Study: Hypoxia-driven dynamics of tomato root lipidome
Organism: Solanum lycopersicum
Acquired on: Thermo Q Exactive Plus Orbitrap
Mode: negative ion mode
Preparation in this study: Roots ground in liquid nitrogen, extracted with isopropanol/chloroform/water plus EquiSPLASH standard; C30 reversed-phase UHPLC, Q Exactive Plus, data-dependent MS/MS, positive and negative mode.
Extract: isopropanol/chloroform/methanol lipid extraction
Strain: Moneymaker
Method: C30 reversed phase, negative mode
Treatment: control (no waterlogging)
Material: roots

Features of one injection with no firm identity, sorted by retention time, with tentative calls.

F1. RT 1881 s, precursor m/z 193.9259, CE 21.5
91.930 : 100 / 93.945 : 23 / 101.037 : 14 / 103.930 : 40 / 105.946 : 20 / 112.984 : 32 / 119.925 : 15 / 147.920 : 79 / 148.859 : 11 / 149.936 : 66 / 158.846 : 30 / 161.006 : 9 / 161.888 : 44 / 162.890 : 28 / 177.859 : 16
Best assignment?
Likely inorganic or metal-containing ion. The spectrum may be mixed.

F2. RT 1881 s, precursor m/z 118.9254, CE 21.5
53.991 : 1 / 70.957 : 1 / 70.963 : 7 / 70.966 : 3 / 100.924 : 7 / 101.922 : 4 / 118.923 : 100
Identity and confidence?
Likely inorganic or metal-containing ion. The spectrum may be mixed.

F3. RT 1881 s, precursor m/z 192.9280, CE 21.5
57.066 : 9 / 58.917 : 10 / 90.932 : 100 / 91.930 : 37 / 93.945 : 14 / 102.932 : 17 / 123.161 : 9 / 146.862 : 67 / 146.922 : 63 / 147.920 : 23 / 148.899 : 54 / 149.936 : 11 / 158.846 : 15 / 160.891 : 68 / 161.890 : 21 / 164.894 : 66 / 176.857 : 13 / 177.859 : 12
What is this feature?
Likely inorganic or metal-containing ion. The spectrum may be mixed.
